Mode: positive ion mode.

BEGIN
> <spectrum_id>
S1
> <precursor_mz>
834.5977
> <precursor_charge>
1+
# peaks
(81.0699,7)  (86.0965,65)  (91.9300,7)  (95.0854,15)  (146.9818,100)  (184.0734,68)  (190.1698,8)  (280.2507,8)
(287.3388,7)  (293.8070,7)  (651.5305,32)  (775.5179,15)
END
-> C46H86NNaO8P+; most likely C46H86NO8P as [M+Na]+. No structure assigned. Likely class: Glycerophospholipids. Confidence 0.80. Elutes at 8.5 min.
Fragment ions: 146.9818 = C2H5NaO4P+; 95.0854 = C7H11+; 86.0965 = C5H12N+; 81.0699 = C6H9+

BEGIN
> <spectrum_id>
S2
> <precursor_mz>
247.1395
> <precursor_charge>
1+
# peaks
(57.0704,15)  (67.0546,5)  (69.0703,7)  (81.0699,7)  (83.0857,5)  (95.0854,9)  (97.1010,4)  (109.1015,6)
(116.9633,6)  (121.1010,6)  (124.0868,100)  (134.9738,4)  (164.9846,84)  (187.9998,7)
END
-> No confident match or formula. Elutes at 9.0 min.

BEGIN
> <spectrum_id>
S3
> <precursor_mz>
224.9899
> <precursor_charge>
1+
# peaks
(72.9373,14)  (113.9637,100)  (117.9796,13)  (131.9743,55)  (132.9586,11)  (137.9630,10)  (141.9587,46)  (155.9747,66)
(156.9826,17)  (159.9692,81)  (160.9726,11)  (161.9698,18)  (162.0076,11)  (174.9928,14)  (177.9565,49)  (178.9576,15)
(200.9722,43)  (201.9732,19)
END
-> Reads as inorganic or metal-containing ion. Confidence 0.80. Elutes at 7.5 min.

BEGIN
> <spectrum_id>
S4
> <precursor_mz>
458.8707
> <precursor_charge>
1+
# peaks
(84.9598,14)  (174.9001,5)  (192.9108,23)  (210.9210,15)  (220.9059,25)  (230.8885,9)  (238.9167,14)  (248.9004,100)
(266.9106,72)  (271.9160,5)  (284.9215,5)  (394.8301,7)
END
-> Reads as inorganic or metal-containing ion. Confidence 0.80. Elutes at 13.0 min.

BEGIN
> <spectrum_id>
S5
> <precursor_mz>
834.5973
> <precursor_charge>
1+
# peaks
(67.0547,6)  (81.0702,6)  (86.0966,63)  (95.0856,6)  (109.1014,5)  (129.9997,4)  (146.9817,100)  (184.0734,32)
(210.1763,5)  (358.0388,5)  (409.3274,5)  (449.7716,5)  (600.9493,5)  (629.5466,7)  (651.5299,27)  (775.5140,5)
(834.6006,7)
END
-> C46H86NNaO8P+; most likely C46H86NO8P as [M+Na]+. No structure assigned. Confidence 0.81. Elutes at 10.5 min.
Fragment ions: 834.6006 = precursor; 629.5466 = C39H74NaO4+; 409.3274 = C23H46NaO4+; 146.9817 = C2H5NaO4P+; 109.1014 = C8H13+; 95.0856 = C7H11+; 86.0966 = C5H12N+; 81.0702 = C6H9+; 67.0547 = C5H7+

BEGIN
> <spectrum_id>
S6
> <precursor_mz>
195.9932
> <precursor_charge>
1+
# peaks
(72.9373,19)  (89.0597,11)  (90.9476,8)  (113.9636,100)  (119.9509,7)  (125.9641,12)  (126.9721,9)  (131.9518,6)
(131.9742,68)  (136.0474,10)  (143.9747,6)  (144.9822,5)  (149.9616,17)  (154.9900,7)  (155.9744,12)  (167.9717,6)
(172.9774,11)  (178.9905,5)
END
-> Reads as inorganic or metal-containing ion. Confidence 0.80. Elutes at 9.1 min.

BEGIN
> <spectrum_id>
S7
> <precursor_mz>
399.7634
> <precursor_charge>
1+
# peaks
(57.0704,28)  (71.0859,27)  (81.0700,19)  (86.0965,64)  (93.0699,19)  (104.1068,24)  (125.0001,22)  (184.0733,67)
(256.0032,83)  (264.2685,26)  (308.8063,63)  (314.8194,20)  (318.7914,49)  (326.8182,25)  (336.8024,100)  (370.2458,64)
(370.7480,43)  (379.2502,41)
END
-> No confident match or formula. Elutes at 12.9 min.

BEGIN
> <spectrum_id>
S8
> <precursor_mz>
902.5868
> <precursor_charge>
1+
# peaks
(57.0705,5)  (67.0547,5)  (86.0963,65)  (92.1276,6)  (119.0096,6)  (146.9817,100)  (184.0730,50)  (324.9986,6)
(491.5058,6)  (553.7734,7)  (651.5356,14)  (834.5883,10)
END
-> Unknown. Elutes at 8.9 min.

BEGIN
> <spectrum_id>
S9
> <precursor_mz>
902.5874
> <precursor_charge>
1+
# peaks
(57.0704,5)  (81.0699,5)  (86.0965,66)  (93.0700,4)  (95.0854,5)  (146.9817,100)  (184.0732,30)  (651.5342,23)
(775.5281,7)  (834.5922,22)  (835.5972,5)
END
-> Best ion formula, uncertain: C49H86NNaO10P+. Another ion of the same compound would help confirm this. Confidence 0.82. Elutes at 9.4 min.
Fragment ions: 775.5281 = C45H76O8P+; 146.9817 = C2H5NaO4P+; 95.0854 = C7H11+; 93.0700 = C7H9+; 86.0965 = C5H12N+; 81.0699 = C6H9+; 57.0704 = C4H9+

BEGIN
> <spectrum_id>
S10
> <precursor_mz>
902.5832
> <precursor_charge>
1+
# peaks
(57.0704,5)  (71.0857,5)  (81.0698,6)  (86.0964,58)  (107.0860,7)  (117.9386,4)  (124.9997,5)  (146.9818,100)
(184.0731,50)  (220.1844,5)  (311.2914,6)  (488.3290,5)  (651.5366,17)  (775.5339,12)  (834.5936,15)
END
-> No confident match or formula. Elutes at 10.0 min.

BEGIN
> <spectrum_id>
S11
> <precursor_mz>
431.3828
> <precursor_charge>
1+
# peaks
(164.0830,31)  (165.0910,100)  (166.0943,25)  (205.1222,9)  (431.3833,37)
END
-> Formula candidates: C24H51N2O4+ 0.27. Elutes at 11.1 min.

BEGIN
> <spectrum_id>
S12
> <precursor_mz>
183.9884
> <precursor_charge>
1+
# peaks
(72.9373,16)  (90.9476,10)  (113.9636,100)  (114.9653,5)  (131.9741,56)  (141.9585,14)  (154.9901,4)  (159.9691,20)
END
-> Reads as inorganic or metal-containing ion. Confidence 0.80. Elutes at 13.0 min.

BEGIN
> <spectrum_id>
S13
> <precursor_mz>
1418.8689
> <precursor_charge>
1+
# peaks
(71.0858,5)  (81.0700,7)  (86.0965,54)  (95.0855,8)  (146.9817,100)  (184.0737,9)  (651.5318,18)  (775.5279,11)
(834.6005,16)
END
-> Not annotated. Elutes at 9.8 min.

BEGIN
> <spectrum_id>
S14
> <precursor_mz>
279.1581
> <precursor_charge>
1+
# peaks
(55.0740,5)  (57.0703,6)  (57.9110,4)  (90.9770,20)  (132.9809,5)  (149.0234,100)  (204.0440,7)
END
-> Formula candidates: C16H23O4+ 0.28. Elutes at 10.1 min.

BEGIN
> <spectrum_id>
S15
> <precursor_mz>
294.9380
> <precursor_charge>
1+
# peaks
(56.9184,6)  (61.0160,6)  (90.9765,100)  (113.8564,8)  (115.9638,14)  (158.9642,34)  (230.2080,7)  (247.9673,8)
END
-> Reads as inorganic or metal-containing ion. Confidence 0.80. Elutes at 12.4 min.

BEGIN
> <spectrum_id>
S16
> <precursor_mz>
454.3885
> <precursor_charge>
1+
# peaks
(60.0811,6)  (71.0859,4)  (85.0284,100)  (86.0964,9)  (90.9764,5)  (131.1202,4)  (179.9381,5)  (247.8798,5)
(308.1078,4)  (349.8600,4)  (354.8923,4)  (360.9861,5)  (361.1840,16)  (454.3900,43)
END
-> Formula candidates: C27H52NO4+ 0.61. If right, neutral C27H51NO4, [M+H]+. Assuming C27H52NO4+: peaks explained: 86.0964 C5H12N+, 85.0284 C4H5O2+, 71.0859 C5H11+, 60.0811 C3H10N+. Elutes at 9.1 min.

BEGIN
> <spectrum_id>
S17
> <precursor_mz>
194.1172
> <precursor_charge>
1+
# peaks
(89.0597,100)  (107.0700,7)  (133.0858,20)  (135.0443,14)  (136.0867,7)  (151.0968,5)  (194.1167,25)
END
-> Best ion formula, uncertain: C11H16NO2+. Confidence 0.57. Elutes at 12.7 min.
Fragment ions: 194.1167 = precursor; 135.0443 = C8H7O2+ (C3H9N lost)

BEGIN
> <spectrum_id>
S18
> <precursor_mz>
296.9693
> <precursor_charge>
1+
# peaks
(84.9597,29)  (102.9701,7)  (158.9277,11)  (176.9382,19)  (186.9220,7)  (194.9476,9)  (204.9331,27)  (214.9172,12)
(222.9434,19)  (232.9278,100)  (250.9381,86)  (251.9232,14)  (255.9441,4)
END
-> Reads as inorganic or metal-containing ion. Confidence 0.80. Elutes at 12.9 min.

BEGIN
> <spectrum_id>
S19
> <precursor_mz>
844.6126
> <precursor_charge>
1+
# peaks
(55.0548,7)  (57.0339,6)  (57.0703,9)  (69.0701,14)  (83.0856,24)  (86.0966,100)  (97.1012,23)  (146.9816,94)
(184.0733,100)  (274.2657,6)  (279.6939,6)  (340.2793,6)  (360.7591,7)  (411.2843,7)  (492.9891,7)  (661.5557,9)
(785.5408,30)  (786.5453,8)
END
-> Mass differences fit C3H9N to 785.5408. Elutes at 9.2 min.

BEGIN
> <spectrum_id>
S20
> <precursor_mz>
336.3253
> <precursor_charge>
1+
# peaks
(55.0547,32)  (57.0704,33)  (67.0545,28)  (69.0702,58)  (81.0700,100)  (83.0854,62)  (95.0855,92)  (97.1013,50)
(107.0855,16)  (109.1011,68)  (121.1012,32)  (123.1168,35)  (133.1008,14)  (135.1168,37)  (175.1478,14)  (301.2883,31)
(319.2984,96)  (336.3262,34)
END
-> Tentatively the lipid FA 22:2 amide (C22H41NO, [M+H]+). Confidence 0.91. Elutes at 9.6 min.
Fragment ions: 336.3262 = precursor; 319.2984 = C22H39O+ (NH3 lost); 301.2883 = C22H37+ (H2O + NH3 lost); 175.1478 = C13H19+; 135.1168 = C10H15+; 133.1008 = C10H13+; 123.1168 = C9H15+; 121.1012 = C9H13+; 109.1011 = C8H13+; 107.0855 = C8H11+; 97.1013 = C7H13+; 95.0855 = C7H11+; 83.0854 = C6H11+; 81.0700 = C6H9+; 69.0702 = C5H9+; 67.0545 = C5H7+; 57.0704 = C4H9+; 55.0547 = C4H7+

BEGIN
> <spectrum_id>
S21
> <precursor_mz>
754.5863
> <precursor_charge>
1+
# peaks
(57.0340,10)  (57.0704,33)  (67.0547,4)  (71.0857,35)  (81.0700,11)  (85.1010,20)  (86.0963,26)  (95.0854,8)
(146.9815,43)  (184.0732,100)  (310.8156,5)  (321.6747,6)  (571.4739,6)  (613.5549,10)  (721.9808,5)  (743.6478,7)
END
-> No annotation. Elutes at 10.0 min.

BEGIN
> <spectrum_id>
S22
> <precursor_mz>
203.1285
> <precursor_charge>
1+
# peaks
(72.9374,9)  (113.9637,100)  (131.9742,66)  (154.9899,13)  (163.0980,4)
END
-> Best ion formula, uncertain: C11H15N4+. Another ion of the same compound would help confirm this. Much of the strong signal is not assigned to this ion. Elutes at 9.6 min.

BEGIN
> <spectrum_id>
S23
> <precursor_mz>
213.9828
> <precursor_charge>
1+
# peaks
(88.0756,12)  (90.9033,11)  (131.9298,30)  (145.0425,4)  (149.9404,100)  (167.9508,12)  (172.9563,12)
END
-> Reads as inorganic or metal-containing ion. Confidence 0.80. Elutes at 7.4 min.

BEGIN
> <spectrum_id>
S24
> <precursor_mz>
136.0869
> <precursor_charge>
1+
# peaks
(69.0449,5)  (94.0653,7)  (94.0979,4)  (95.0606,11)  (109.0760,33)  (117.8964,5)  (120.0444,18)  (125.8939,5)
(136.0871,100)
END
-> Composition C7H10N3+; not identified further. This scan alone may not settle the call. Confidence 0.97. Elutes at 10.4 min.
Fragment ions: 136.0871 = precursor; 109.0760 = C6H9N2+ (HCN lost); 95.0606 = C5H7N2+ (C2H3N lost); 94.0653 = C6H8N+ (CH2N2 lost); 69.0449 = C3H5N2+ (C4H5N lost)

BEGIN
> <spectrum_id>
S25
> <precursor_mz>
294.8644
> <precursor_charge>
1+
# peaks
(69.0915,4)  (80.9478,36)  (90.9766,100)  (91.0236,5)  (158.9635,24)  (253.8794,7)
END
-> Reads as inorganic or metal-containing ion. Confidence 0.80. Elutes at 8.6 min.

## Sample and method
Source: Homo sapiens
Acquired on: Q Exactive
Dose: dilution factor 5
Material: serum (NIST SRM 1950)
Extract: 80% ethanol
Method: Kinetex 1.7 um C18
Study: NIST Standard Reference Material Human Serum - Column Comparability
Keywords: GNPS, NIST, Serum, Chromatography
